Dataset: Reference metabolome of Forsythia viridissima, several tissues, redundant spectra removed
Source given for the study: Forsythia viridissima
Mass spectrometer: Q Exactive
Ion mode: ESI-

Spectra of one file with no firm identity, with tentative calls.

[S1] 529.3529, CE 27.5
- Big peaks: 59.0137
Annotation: Ion formula probably C32H49O6-. Estimated probability 0.83.

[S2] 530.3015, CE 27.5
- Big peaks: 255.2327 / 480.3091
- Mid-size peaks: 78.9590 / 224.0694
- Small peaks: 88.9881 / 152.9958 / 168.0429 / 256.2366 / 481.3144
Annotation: Peaks explained: 480.3091 C23H47NO7P-, 255.2327 C16H31O2-, 88.9881 C2HO4-. Likely the lipid LPC 16:0 (C24H50NO7P, [M+Cl]-). Estimated probability 0.85.

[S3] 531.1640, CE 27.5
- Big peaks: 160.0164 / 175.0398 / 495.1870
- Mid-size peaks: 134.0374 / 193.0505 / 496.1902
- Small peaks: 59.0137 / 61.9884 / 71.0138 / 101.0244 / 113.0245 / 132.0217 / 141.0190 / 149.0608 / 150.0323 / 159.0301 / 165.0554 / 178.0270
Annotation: Ion formula probably C24H32ClO11-. Estimated probability 0.89.

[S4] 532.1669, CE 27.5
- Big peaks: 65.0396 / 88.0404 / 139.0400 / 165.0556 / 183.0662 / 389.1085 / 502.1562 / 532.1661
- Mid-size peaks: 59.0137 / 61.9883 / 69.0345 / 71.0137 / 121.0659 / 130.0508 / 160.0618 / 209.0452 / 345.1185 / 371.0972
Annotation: Losses from the precursor: CH2O to 502.1562. Low-mass fragments fit 139.0400 C7H7O3-, 88.0404 C3H6NO2-, 65.0396 C5H5-. No confident formula. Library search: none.

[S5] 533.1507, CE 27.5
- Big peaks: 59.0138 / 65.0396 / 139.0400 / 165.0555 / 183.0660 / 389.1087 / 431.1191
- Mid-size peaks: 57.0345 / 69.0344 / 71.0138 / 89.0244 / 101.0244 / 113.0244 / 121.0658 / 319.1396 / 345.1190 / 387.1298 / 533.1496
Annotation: C22H29O15-; most likely C22H30O15 as [M-H]-. No structure assigned. Estimated probability 0.82.

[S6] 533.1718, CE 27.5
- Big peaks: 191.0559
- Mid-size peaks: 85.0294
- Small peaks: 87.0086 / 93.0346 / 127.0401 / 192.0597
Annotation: Ion formula probably C19H33O17-. Estimated probability 0.82.

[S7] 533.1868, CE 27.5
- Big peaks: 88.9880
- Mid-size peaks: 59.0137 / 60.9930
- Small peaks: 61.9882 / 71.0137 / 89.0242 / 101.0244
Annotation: Low-mass fragments fit 59.0137 C2H3O2-. Formula candidates: C28H29N4O5S- (score 0.09, explains 96%). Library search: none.

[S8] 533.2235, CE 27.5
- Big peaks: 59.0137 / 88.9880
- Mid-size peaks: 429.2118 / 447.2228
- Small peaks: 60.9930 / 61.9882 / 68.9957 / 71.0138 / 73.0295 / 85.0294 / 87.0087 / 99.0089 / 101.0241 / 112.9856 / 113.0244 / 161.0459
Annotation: Losses from the precursor: C3H2O3 to 447.2228. Low-mass fragments fit 87.0087 C3H3O3-, 71.0138 C3H3O2-, 59.0137 C2H3O2-. No confident formula. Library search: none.

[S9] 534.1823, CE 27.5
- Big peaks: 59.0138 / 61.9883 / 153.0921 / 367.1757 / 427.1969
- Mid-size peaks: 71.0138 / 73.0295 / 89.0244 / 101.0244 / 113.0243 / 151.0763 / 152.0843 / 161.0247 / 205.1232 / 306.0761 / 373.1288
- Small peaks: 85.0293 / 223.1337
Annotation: Low-mass fragments fit 101.0244 C4H5O3-, 71.0138 C3H3O2-, 59.0138 C2H3O2-. No confident formula. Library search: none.

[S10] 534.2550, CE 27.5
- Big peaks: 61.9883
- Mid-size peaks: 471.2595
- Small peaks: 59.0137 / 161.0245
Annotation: Ion formula probably C24H40NO12-. Estimated probability 0.54.

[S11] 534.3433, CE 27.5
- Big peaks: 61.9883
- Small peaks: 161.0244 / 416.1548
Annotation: Ion formula probably C30H48NO7-. Estimated probability 0.81.

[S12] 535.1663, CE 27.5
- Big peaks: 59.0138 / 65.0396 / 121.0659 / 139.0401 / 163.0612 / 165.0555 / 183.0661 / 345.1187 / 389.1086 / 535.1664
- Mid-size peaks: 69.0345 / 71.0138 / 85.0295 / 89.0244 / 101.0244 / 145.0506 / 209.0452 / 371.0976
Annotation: Losses from the precursor: C6H10O4 to 389.1086. C22H31O15-; most likely C22H32O15 as [M-H]-. No structure assigned. Estimated probability 0.80.

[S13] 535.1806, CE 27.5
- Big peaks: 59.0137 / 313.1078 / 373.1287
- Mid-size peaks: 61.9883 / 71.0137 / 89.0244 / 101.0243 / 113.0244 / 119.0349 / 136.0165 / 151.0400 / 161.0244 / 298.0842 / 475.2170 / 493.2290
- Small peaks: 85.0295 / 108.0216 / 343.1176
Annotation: Losses from the precursor: C6H10O5 to 373.1287. Low-mass fragments fit 89.0244 C3H5O3-, 71.0137 C3H3O2-, 59.0137 C2H3O2-. Possible markers: 89.0244 (lactate). Formula candidates: C18H35N2O14S- (score 0.19, explains 91%). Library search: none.

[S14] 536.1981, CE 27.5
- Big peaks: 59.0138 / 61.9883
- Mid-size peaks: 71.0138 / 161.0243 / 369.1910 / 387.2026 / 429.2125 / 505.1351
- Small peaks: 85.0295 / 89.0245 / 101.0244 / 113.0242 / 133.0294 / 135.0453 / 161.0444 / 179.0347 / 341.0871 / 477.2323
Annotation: Low-mass fragments fit 101.0244 C4H5O3-, 71.0138 C3H3O2-, 59.0138 C2H3O2-. No confident formula. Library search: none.

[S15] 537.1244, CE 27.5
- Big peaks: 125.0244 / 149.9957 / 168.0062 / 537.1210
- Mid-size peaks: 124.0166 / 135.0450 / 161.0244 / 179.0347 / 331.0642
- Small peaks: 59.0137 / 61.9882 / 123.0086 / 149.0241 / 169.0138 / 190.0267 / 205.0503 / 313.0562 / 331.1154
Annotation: Low-mass fragments fit 125.0244 C6H5O3-, 59.0137 C2H3O2-. No confident formula. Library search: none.

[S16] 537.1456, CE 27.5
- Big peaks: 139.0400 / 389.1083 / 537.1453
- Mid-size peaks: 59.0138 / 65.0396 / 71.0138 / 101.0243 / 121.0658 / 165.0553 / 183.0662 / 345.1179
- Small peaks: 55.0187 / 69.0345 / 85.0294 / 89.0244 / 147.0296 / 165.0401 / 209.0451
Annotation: C21H29O16-; most likely C21H30O16 as [M-H]-. No structure assigned. Estimated probability 0.99.

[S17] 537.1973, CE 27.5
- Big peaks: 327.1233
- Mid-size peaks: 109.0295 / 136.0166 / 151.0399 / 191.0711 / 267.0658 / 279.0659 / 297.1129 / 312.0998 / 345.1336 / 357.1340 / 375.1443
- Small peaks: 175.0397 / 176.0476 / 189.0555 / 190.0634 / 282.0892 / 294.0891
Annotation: Losses from the precursor: C6H10O5 to 375.1443, C6H12O6 to 357.1340. Ion formula C26H33O12-; adduct and structure open.

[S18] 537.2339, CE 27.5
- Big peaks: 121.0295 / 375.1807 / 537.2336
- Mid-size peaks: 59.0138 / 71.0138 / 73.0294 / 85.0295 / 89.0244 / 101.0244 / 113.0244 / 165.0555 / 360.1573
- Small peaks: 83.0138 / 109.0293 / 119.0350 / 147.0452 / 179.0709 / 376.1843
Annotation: Losses from the precursor: C6H10O5 to 375.1807. Ion formula C27H37O11-; adduct and structure open. Estimated probability 1.00.

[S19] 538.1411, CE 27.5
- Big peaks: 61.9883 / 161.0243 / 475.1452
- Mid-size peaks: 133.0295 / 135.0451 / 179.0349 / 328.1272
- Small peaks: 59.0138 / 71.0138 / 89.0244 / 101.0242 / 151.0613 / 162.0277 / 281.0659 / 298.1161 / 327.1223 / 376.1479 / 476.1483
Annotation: Low-mass fragments fit 89.0244 C3H5O3-, 59.0138 C2H3O2-. No confident formula. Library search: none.

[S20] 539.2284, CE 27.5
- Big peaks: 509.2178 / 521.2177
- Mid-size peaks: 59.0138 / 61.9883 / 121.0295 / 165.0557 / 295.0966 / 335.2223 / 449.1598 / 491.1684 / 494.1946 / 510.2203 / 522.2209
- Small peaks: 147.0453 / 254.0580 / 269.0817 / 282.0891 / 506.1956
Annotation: Losses from the precursor: H2O to 521.2177, CH2O to 509.2178. Fragment formulas: 521.2177 C30H33O8-, 509.2178 C29H33O8-, 165.0557 C9H9O3-, 59.0138 C2H3O2-. [M-H]- of C30H36O9; a weak lead is COc1cc(CC(CO)C(CO)Cc2cc(OC)c3c(c2)C(CO)C(c2ccc(O)c(OC)c2)O3)ccc1O or something close to it. Estimated probability 0.51.
Ranked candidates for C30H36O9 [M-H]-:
  COc1cc(CC(CO)C(CO)Cc2cc(OC)c3c(c2)C(CO)C(c2ccc(O)c(OC)c2)O3)ccc1O (0.35)
  other (0.65)

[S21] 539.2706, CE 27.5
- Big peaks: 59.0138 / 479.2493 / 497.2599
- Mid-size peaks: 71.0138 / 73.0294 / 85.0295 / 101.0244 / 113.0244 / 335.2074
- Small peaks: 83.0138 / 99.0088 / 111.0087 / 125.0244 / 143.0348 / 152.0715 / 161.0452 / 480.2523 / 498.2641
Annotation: Losses from the precursor: C2H2O to 497.2599, C2H4O2 to 479.2493. Ion formula probably C24H43O13-. Estimated probability 0.62.

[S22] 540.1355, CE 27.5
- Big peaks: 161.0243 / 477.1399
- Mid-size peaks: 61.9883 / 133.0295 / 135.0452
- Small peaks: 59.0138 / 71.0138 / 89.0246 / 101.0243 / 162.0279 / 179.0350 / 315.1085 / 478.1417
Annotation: Low-mass fragments fit 59.0138 C2H3O2-. Formula candidates: C23H26NO14- (score 0.90, explains 92%). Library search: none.

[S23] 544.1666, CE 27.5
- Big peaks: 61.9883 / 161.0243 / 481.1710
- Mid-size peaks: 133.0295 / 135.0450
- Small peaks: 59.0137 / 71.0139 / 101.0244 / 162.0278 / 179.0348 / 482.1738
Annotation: Formula candidates: C27H32NO7P2- (score 0.32, explains 97%). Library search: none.

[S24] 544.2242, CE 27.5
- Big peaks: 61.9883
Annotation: Formula candidates: C21H38NO15- (score 0.79, explains 93%); C34H30N3O4- (score 0.16, explains 91%). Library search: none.

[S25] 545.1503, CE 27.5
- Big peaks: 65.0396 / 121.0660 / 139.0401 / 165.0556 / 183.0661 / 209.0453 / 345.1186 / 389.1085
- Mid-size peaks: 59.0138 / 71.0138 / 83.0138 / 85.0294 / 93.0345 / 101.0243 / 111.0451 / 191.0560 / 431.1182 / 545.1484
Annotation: Low-mass fragments fit 139.0401 C7H7O3-, 121.0660 C8H9O-, 65.0396 C5H5-. Formula candidates: C28H25N4O6S- (score 0.32, explains 100%). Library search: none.
